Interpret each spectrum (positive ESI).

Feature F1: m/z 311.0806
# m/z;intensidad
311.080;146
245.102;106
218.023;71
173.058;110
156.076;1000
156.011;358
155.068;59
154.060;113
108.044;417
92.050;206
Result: Likely Sulfadimethoxine, COc1cc(NS(=O)(=O)c2ccc(N)cc2)nc(OC)n1 (C12H14N4O4S, [M+H]+). Class: Benzene and substituted derivatives. Confidence 0.79. Retention 4.0 min.
Annotated peaks: 92.050 C6H6N+ (piece *c1ccc(N)cc1); 108.044 C6H6NO+; 154.060 C6H8N3O2+ (piece *Nc1cc(OC)nc(OC)n1); 156.011 C6H6NO2S+ (piece *S(=O)(=O)c1ccc(N)cc1); 156.076 C6H10N3O2+ (piece *Nc1cc(OC)nc(OC)n1); 218.023 C6H8N3O4S+ (piece *S(=O)(=O)Nc1cc(OC)nc(OC)n1); 245.102 C12H13N4O2+ (loss of H2O2S); 311.080 C12H15N4O4S+ (precursor)
Chance of each structure for C12H14N4O4S [M+H]+: Sulfadimethoxine, COc1cc(NS(=O)(=O)c2ccc(N)cc2)nc(OC)n1, p=0.79; sulphamoprine, COc1cc(OC)nc(NS(=O)(=O)c2ccc(N)cc2)n1, p=0.09; Sulfadoxine, COc1ncnc(NS(=O)(=O)c2ccc(N)cc2)c1OC, p=0.05; none of these, p=0.07

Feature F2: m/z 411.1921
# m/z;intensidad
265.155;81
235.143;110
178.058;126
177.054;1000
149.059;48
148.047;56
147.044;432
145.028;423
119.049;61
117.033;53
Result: Likely COc1cc(C=CC(=O)NCCCCNC(=O)C=Cc2ccc(O)cc2)ccc1O (C23H26N2O5, [M+H]+). Confidence 0.72. Retention 4.2 min.
Annotated peaks: 117.033 C8H5O+; 119.049 C8H7O+ (piece *C=Cc1ccc(O)cc1); 145.028 C9H5O2+; 147.044 C9H7O2+ coumaroyl acylium; 149.059 C9H9O2+; 177.054 C10H9O3+ feruloyl acylium; 235.143 C13H19N2O2+ (piece *NCCCCNC(=O)C=Cc1ccc(O)cc1); 265.155 C14H21N2O3+
Chance of each structure for C23H26N2O5 [M+H]+: COc1cc(C=CC(=O)NCCCCNC(=O)C=Cc2ccc(O)cc2)ccc1O, p=0.72; Coumaroyl feruloylputrescine, COc1cc(C=CC(=O)N(CCCCN)C(=O)C=Cc2ccc(O)cc2)ccc1O, p=0.04; none of these, p=0.24

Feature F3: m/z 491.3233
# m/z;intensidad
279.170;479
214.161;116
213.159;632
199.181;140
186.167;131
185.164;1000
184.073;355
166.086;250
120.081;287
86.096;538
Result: Low-mass fragments fit 120.081 C8H10N+, 86.096 C5H12N+. Possible markers: 120.081 (phenylalanine immonium). No confident formula. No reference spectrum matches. Retention 4.2 min.

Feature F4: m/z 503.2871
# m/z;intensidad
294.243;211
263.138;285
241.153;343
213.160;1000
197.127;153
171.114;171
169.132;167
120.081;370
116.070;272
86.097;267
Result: C26H39N4O6+; most likely C26H38N4O6 as [M+H]+. No structure assigned. A better scan would help confirm this. Confidence 0.87. Retention 4.2 min.
Annotated peaks: 86.097 C5H12N+; 116.070 C5H10NO2+; 120.081 C8H10N+; 197.127 C10H17N2O2+; 213.160 C11H21N2O2+; 241.153 C12H21N2O3+; 263.138 C14H19N2O3+; 294.243 C18H32NO2+

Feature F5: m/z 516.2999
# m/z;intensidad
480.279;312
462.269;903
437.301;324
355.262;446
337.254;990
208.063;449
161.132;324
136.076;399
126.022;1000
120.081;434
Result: [M+H]+ of C26H45NO7S; probably taurohyocholic acid, CC(CCC(=O)NCCS(=O)(=O)O)C1CCC2C3C(O)C(O)C4CC(O)CCC4(C)C3CCC12C or a near isomer. Class: Steroids and steroid derivatives. Confidence 0.84. Retention 4.2 min.
Annotated peaks: 120.081 C8H10N+; 126.022 C2H8NO3S+; 136.076 C8H10NO+; 161.132 C12H17+; 208.063 C7H14NO4S+; 337.254 C21H37OS+; 355.262 C24H35O2+; 480.279 C26H42NO5S+ (loss of 2 H2O)
Chance of each structure for C26H45NO7S [M+H]+: taurohyocholic acid, CC(CCC(=O)NCCS(=O)(=O)O)C1CCC2C3C(O)C(O)C4CC(O)CCC4(C)C3CCC12C, p=0.28; CC(CCC(=O)NCCS(=O)(=O)O)C1CCC2C3(O)CCC4CC(O)CCC4(C)C3CC(O)C12C, p=0.06; none of these, p=0.66

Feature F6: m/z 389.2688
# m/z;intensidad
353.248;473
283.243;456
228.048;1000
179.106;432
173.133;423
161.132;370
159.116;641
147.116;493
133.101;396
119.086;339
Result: Ion formula C24H37O4+; adduct and structure open. Confidence 0.99. Retention 4.2 min.
Annotated peaks: 119.086 C9H11+; 133.101 C10H13+; 147.116 C11H15+; 159.116 C12H15+; 161.132 C12H17+; 173.133 C13H17+; 179.106 C11H15O2+; 283.243 C21H31+; 353.248 C24H33O2+ (loss of 2 H2O)

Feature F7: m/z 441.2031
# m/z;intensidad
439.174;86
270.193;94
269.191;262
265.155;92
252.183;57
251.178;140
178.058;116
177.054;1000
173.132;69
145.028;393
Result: Tentatively Diferuloyl putrescine, COc1cc(C=CC(=O)NCCCCNC(=O)C=Cc2ccc(O)c(OC)c2)ccc1O or a related isomer (C24H28N2O6, [M+H]+). Confidence 0.66. Retention 4.3 min.
Annotated peaks: 145.028 C9H5O2+; 173.132 C13H17+; 177.054 C10H9O3+; 251.178 C19H23+; 265.155 C14H21N2O3+
Chance of each structure for C24H28N2O6 [M+H]+: Diferuloyl putrescine, COc1cc(C=CC(=O)NCCCCNC(=O)C=Cc2ccc(O)c(OC)c2)ccc1O, p=0.47; none of these, p=0.53

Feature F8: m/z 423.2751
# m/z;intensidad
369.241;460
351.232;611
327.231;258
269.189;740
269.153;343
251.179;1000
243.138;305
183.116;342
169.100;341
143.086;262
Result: Mass differences fit 3 H2O to 369.241. Low-mass fragments fit 143.086 C11H11+. Tentative formulas, best first: C25H35N4O2+ 0.32. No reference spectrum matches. Retention 4.3 min.

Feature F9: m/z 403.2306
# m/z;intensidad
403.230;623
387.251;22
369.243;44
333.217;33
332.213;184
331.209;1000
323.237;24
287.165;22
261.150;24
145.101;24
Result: C18H36NaO8+; most likely C18H36O8 as [M+Na]+. No structure assigned. Confidence 0.83. Retention 4.4 min.
Chance of each structure for C18H36O8 [M+Na]+: CC(O)COC(C)COC(C)COC(C)COC(C)COCCC(=O)O, p=0.30; CCC(C)COCCOCCOCCOCCOCCOCCC(=O)O, p=0.12; CC(O)COC(C)COC(C)COC(C)COC(C)COC(C)C(=O)O (in silico), p=0.03; none of these, p=0.55

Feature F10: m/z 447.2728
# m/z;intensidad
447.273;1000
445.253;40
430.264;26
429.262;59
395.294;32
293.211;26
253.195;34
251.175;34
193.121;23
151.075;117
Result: C24H40NaO6+; most likely C24H40O6 as [M+Na]+. No structure assigned. Class: Steroids and steroid derivatives. This ion alone may not settle the call. Confidence 0.83. Retention 4.6 min.
Annotated peaks: 151.075 C9H11O2+; 193.121 C12H17O2+; 293.211 C18H29O3+; 429.262 C24H38NaO5+ (loss of H2O); 447.273 C24H40NaO6+ (precursor)

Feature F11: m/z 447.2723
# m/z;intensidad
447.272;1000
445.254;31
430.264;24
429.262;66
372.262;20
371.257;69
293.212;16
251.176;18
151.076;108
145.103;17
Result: Ion formula probably C24H40NaO6+. This ion alone may not settle the call. Confidence 0.65. Retention 4.7 min.
Annotated peaks: 151.076 C9H11O2+; 371.257 C24H35O3+ (loss of H5NaO3); 429.262 C24H38NaO5+ (loss of H2O); 447.272 C24H40NaO6+ (precursor)

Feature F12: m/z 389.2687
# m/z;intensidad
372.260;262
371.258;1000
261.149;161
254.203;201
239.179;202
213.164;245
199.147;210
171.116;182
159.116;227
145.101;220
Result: Tentatively alpha-Phocaecholic acid, CC(CC(O)C(=O)O)C1CCC2C3C(O)CC4CC(O)CCC4(C)C3CC(O)C12C or a related isomer (C24H40O6, [M+H-2H2O]+). Confidence 0.51. Retention 4.7 min.
Annotated peaks: 145.101 C11H13+; 159.116 C12H15+; 171.116 C13H15+; 199.147 C15H19+; 213.164 C16H21+; 239.179 C18H23+; 254.203 C19H26+•; 261.149 C16H21O3+; 371.258 C24H35O3+ (loss of H2O)
Chance of each structure for C24H40O6 [M+H-2H2O]+: alpha-Phocaecholic acid, CC(CC(O)C(=O)O)C1CCC2C3C(O)CC4CC(O)CCC4(C)C3CC(O)C12C, p=0.25; CC(CCC(=O)OO)C1CCC2C3C(O)CC4CC(O)CCC4(C)C3CC(O)C12C, p=0.24; CC(CCC(=O)O)C1(O)CCC2C3C(O)CC4CC(O)CCC4(C)C3CC(O)C21C, p=0.05; none of these, p=0.46

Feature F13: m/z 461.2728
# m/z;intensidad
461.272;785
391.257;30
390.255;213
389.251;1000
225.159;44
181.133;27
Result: C21H42NaO9+; most likely C21H42O9 as [M+Na]+. No structure assigned. Confidence 0.78. Retention 4.7 min.
Chance of each structure for C21H42O9 [M+Na]+: CC(O)COC(C)COC(C)COC(C)COC(C)COC(C)COCCC(=O)O, p=0.24; CC(O)COC(C)COC(C)COC(C)COC(C)COC(C)COC(C)C(=O)O (in silico), p=0.11; none of these, p=0.65

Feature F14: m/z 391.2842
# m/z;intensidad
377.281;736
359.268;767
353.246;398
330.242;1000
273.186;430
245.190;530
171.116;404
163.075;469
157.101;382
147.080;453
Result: Low-mass fragments fit 171.116 C13H15+, 157.101 C12H13+. No confident formula. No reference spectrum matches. Retention 4.9 min.

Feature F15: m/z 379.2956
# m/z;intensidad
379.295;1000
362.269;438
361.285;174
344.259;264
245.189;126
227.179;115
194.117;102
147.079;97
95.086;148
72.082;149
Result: Ion formula C22H39N2O3+; adduct and structure open. A better scan would help confirm this. Confidence 0.93. Retention 4.9 min.
Annotated peaks: 95.086 C7H11+; 147.079 C10H11O+; 194.117 C11H16NO2+; 245.189 C17H25O+; 344.259 C22H34NO2+ (loss of H2O + NH3); 361.285 C22H37N2O2+ (loss of H2O); 362.269 C22H36NO3+ (loss of NH3); 379.295 C22H39N2O3+ (precursor)

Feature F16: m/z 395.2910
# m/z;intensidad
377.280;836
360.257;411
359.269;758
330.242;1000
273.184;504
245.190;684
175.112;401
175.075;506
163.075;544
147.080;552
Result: C22H39N2O4+; most likely C22H38N2O4 as [M+H]+. No structure assigned. A better scan would help confirm this. Confidence 0.71. Retention 4.9 min.
Annotated peaks: 147.080 C10H11O+; 163.075 C10H11O2+; 175.075 C11H11O2+; 175.112 C12H15O+; 245.190 C17H25O+; 330.242 C21H32NO2+ (loss of CH7NO2); 359.269 C22H35N2O2+ (loss of 2 H2O); 377.280 C22H37N2O3+ (loss of H2O)

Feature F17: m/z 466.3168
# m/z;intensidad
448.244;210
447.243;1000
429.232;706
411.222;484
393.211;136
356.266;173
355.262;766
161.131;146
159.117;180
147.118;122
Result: Ion formula C26H44NO6+; adduct and structure open. Much of the strong signal is not assigned to this ion. Retention 4.9 min.

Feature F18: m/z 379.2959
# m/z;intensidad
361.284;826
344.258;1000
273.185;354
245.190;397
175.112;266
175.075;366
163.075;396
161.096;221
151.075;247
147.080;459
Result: C22H39N2O3+; most likely C22H38N2O3 as [M+H]+. No structure assigned. Confidence 0.77. Retention 4.9 min.
Annotated peaks: 147.080 C10H11O+; 151.075 C9H11O2+; 161.096 C11H13O+; 163.075 C10H11O2+; 175.075 C11H11O2+; 175.112 C12H15O+; 245.190 C17H25O+; 344.258 C22H34NO2+ (loss of H2O + NH3); 361.284 C22H37N2O2+ (loss of H2O)

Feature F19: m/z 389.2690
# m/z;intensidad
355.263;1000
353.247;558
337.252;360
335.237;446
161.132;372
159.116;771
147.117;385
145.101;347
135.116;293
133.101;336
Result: Ion formula C24H37O4+; adduct and structure open. Confidence 1.00. Retention 5.0 min.
Annotated peaks: 133.101 C10H13+; 135.116 C10H15+; 145.101 C11H13+; 147.117 C11H15+; 159.116 C12H15+; 161.132 C12H17+; 335.237 C24H31O+ (loss of 3 H2O); 353.247 C24H33O2+ (loss of 2 H2O)

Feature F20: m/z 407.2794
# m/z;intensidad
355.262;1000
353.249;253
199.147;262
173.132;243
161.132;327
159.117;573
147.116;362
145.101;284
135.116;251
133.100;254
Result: Ion formula C24H39O5+; adduct and structure open. Class: Steroids and steroid derivatives. Confidence 1.00. Retention 5.2 min.
Annotated peaks: 133.100 C10H13+; 135.116 C10H15+; 145.101 C11H13+; 147.116 C11H15+; 159.117 C12H15+; 161.132 C12H17+; 173.132 C13H17+; 199.147 C15H19+; 353.249 C24H33O2+ (loss of 3 H2O)

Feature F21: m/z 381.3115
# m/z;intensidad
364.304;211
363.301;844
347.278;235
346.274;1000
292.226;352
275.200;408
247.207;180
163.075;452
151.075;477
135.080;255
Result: Ion formula probably C22H41N2O3+. Confidence 0.55. Retention 5.2 min.
Annotated peaks: 135.080 C9H11O+; 151.075 C9H11O2+; 163.075 C10H11O2+; 292.226 C18H30NO2+ (loss of C4H11NO); 346.274 C22H36NO2+ (loss of H2O + NH3); 363.301 C22H39N2O2+ (loss of H2O)

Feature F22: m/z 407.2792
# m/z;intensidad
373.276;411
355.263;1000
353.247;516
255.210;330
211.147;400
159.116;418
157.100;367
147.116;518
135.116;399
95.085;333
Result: Ion formula C24H39O5+; adduct and structure open. Confidence 1.00. Retention 5.3 min.
Annotated peaks: 95.085 C7H11+; 135.116 C10H15+; 147.116 C11H15+; 157.100 C12H13+; 159.116 C12H15+; 211.147 C16H19+; 255.210 C19H27+; 353.247 C24H33O2+ (loss of 3 H2O)

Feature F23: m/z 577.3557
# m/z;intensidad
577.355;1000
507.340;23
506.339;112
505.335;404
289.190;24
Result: C27H54NaO11+; most likely C27H54O11 as [M+Na]+. No structure assigned. Class: Organooxygen compounds. This ion alone may not settle the call. Confidence 0.81. Retention 5.4 min.

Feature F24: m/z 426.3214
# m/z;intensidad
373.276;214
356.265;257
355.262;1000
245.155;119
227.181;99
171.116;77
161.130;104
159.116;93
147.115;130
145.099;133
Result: [M+NH4]+ of C24H40O5; probably cholic acid, CC(CCC(=O)O)C1CCC2C3C(O)CC4CC(O)CCC4(C)C3CC(O)C12C or a near isomer. Class: Steroids and steroid derivatives. A better scan would help confirm this. Confidence 0.85. Retention 5.4 min.
Annotated peaks: 159.116 C12H15+; 171.116 C13H15+; 355.262 C24H35O2+ (loss of H9NO3)
Chance of each structure for C24H40O5 [M+NH4]+: cholic acid, CC(CCC(=O)O)C1CCC2C3C(O)CC4CC(O)CCC4(C)C3CC(O)C12C, p=0.18; Muricholic acid, CC(CCC(=O)O)C1CCC2C3C(O)C(O)C4CC(O)CCC4(C)C3CCC12C, p=0.08; CC(CCC(=O)O)C1CC(O)C2C3CCC4CC(O)CCC4(C)C3C(O)CC12C, p=0.08; CC(CCC(=O)O)C1CCC2C3C(O)CC4CC(O)CCC4(C)C3C(O)CC12C, p=0.07; 1,3,12-Trihydroxycholan-24-oic acid, CC(CCC(=O)O)C1CCC2C3CCC4CC(O)CC(O)C4(C)C3CC(O)C12C, p=0.06; none of these, p=0.53

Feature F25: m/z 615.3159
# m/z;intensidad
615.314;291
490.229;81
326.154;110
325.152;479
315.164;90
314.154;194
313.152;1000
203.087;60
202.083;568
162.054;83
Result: Likely Urobilinogen, CCC1=C(C)C(Cc2[nH]c(Cc3[nH]c(CC4NC(=O)C(C)=C4CC)c(C)c3CCC(=O)O)c(CCC(=O)O)c2C)NC1=O (C33H44N4O6, [M+Na]+). Class: Tetrapyrroles and derivatives. Confidence 0.71. Retention 5.4 min.
Annotated peaks: 162.054 C9H8NO2+; 202.083 C10H13NNaO2+; 615.314 C33H44N4NaO6+ (precursor)
Chance of each structure for C33H44N4O6 [M+Na]+: Urobilinogen, CCC1=C(C)C(Cc2[nH]c(Cc3[nH]c(CC4NC(=O)C(C)=C4CC)c(C)c3CCC(=O)O)c(CCC(=O)O)c2C)NC1=O, p=0.71; CCC1=C(C)C(Cc2[nH]c(Cc3[nH]c(CC4NC(=O)C(CC)=C4C)c(C)c3CCC(=O)O)c(CCC(=O)O)c2C)NC1=O, p=0.08; none of these, p=0.21

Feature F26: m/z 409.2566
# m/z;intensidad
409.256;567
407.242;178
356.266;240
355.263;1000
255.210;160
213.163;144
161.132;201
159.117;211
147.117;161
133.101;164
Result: Ion formula probably C23H37O6+. A better scan would help confirm this. Confidence 0.71. Retention 5.4 min.
Annotated peaks: 133.101 C10H13+; 147.117 C11H15+; 159.117 C12H15+; 161.132 C12H17+; 213.163 C16H21+; 255.210 C19H27+; 409.256 C23H37O6+ (precursor)
Chance of each structure for C23H36O6 [M+H]+: Mevinic acid, CCC(C)C(=O)OC1CCC=C2C=CC(C)C(CCC(O)CC(O)CC(=O)O)C21, p=0.15; none of these, p=0.85

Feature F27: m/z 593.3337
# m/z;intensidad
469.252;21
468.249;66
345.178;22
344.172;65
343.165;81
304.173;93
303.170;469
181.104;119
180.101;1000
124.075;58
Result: [M+H]+ of C33H44N4O6; best candidate, uncertain: Urobilinogen, CCC1=C(C)C(Cc2[nH]c(Cc3[nH]c(CC4NC(=O)C(C)=C4CC)c(C)c3CCC(=O)O)c(CCC(=O)O)c2C)NC1=O. Class: Tetrapyrroles and derivatives. Confidence 0.65. Retention 5.4 min.
Annotated peaks: 124.075 C7H10NO+; 180.101 C10H14NO2+; 303.170 C17H23N2O3+; 343.165 C19H23N2O4+
Chance of each structure for C33H44N4O6 [M+H]+: Urobilinogen, CCC1=C(C)C(Cc2[nH]c(Cc3[nH]c(CC4NC(=O)C(C)=C4CC)c(C)c3CCC(=O)O)c(CCC(=O)O)c2C)NC1=O, p=0.65; CCC1=C(C)C(Cc2[nH]c(Cc3[nH]c(CC4NC(=O)C(CC)=C4C)c(C)c3CCC(=O)O)c(CCC(=O)O)c2C)NC1=O, p=0.06; none of these, p=0.29

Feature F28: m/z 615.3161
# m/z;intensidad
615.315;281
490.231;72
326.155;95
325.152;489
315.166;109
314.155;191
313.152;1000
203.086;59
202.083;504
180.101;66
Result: Likely Urobilinogen, CCC1=C(C)C(Cc2[nH]c(Cc3[nH]c(CC4NC(=O)C(C)=C4CC)c(C)c3CCC(=O)O)c(CCC(=O)O)c2C)NC1=O (C33H44N4O6, [M+Na]+). Confidence 0.72. Retention 5.4 min.
Annotated peaks: 180.101 C10H14NO2+; 202.083 C10H13NNaO2+; 615.315 C33H44N4NaO6+ (precursor)
Chance of each structure for C33H44N4O6 [M+Na]+: Urobilinogen, CCC1=C(C)C(Cc2[nH]c(Cc3[nH]c(CC4NC(=O)C(C)=C4CC)c(C)c3CCC(=O)O)c(CCC(=O)O)c2C)NC1=O, p=0.72; CCC1=C(C)C(Cc2[nH]c(Cc3[nH]c(CC4NC(=O)C(CC)=C4C)c(C)c3CCC(=O)O)c(CCC(=O)O)c2C)NC1=O, p=0.08; none of these, p=0.20

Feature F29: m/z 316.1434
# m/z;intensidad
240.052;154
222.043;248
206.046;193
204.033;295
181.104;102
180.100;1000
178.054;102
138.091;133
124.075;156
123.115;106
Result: No confident formula. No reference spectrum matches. Retention 5.5 min.

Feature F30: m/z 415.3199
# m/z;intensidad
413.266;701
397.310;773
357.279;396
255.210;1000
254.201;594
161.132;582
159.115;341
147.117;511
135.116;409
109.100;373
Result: [M+H-2H2O]+ of C27H46O5; probably trihydroxycholestanoic acid, CC(CCCC(C)C1CCC2C3C(O)CC4CC(O)CCC4(C)C3CC(O)C12C)C(=O)O or a near isomer. Confidence 0.80. Retention 5.5 min.
Annotated peaks: 109.100 C8H13+; 135.116 C10H15+; 147.117 C11H15+; 161.132 C12H17+; 254.201 C19H26+•; 255.210 C19H27+; 357.279 C24H37O2+ (loss of C3H6O); 397.310 C27H41O2+ (loss of H2O)
Chance of each structure for C27H46O5 [M+H-2H2O]+: trihydroxycholestanoic acid, CC(CCCC(C)C1CCC2C3C(O)CC4CC(O)CCC4(C)C3CC(O)C12C)C(=O)O, p=0.20; CC(CCCC(C)C1CC(O)C2C3C(O)CC4CC(O)CCC4(C)C3CCC12C)C(=O)O, p=0.06; CCC1C(O)C2C(CC(O)C3(C)C(C(C)CC(C)C(=O)O)CCC23)C2(C)CCC(O)CC12, p=0.04; none of these, p=0.70

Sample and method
Species: Mus musculus
Instrument: maXis
Preparation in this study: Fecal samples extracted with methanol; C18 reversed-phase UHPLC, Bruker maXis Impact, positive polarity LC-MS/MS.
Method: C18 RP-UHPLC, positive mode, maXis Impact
Material: feces
Extract: methanol
Data set: SEED Mouse Fecal
